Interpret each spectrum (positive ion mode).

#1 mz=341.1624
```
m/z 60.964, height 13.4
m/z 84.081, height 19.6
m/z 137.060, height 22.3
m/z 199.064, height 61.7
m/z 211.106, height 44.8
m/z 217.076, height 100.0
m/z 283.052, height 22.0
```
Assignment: Fragments with one fitting formula: 137.060 C8H9O2+, 84.081 C5H10N+. Possible markers: 84.081 (lysine or pipecolate immonium). Formula: undetermined. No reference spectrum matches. Observed at 46 s.

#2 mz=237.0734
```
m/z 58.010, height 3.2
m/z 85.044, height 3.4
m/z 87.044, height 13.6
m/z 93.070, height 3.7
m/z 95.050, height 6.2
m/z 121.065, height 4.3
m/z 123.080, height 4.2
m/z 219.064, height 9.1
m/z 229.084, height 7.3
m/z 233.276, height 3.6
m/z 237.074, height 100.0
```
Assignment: Tentative composition C10H14NaO5+. Observed at 59 s.
Peak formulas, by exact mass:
- 237.074 C10H14NaO5+ (precursor)
- 219.064 C10H12NaO4+ (H2O lost)
- 123.080 C8H11O+
- 121.065 C8H9O+
- 95.050 C6H7O+
- 93.070 C7H9+
- 87.044 C4H7O2+

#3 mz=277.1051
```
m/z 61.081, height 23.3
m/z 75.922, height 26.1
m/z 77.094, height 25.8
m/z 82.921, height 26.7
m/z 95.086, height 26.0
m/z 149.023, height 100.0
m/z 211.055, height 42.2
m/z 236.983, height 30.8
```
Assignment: Tentative composition C13H18NaO5+. A better scan would help confirm this. Some main peaks are unassigned, so the spectrum may be mixed. Observed at 100 s.

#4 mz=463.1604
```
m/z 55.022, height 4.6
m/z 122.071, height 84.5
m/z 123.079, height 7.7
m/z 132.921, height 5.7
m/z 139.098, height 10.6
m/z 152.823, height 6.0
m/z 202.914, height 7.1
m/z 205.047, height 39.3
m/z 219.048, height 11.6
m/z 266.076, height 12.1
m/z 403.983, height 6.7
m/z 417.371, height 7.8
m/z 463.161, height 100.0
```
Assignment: Fragments with one fitting formula: 139.098 C6H11N4+, 122.071 C6H8N3+. Formula candidates: C16H27N6O8S+ (score 0.10, explains 65%). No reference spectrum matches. Observed at 108 s.

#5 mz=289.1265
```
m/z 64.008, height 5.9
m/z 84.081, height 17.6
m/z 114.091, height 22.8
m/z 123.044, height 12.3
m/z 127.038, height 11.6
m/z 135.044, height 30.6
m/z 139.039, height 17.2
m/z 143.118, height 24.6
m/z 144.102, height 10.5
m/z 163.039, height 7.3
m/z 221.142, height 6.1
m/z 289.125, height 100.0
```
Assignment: Fragments with one fitting formula: 144.102 C7H14NO2+, 143.118 C7H15N2O+, 139.039 C7H7O3+, 123.044 C7H7O2+, 114.091 C6H12NO+, 84.081 C5H10N+. Possible markers: 84.081 (lysine or pipecolate immonium). Formula: undetermined. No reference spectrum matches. Observed at 46 s.

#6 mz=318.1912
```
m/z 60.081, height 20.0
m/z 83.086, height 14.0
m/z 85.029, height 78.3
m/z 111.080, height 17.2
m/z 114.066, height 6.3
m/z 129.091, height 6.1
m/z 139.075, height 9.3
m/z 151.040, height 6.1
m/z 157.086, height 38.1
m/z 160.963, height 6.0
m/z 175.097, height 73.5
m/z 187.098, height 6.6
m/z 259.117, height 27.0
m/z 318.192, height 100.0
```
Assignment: A weak lead: CAR 8:1;O2, C15H27NO6, [M+H]+. Observed at 127 s.
Peak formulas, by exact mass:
- 318.192 C15H28NO6+ (precursor)
- 259.117 C12H19O6+ (C3H9N lost)
- 175.097 C8H15O4+
- 157.086 C8H13O3+
- 151.040 C8H7O3+
- 139.075 C8H11O2+
- 129.091 C7H13O2+
- 111.080 C7H11O+
- 85.029 C4H5O2+
- 83.086 C6H11+
- 60.081 C3H10N+

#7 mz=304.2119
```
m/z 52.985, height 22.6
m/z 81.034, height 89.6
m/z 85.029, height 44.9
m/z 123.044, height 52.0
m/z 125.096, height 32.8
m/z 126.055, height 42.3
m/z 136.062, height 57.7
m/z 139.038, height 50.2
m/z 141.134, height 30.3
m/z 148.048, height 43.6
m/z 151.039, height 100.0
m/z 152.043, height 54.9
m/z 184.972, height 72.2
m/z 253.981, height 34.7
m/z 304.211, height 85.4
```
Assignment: Tentative composition C15H30NO5+. A better scan would help confirm this. Observed at 135 s.

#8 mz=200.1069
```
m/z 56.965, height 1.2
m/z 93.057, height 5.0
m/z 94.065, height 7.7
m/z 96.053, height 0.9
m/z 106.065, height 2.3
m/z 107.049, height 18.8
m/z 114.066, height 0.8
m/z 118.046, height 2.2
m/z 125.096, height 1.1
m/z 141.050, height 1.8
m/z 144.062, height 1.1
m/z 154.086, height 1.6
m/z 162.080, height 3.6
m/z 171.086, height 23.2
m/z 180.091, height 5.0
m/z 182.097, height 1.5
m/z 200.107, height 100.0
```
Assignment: Likely formula C13H13NO ([M+H]+, ion C13H14NO+). Observed at 47 s.
Peak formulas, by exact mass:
- 200.107 C13H14NO+ (precursor)
- 107.049 C7H7O+ (C6H7N lost)
- 106.065 C7H8N+ (C6H6O lost)
- 94.065 C6H8N+
- 93.057 C6H7N+•

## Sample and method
Species: Homo sapiens
Instrument: Q Exactive
Time: day 9
Material: feces swab
Method: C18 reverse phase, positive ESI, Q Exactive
Extract: ethanol-water (9:1)
Treatment: bacteriophage therapy with antibiotics
Clinical group: Staphylococcus aureus device infection
Data set: Bacteriophage
Accession: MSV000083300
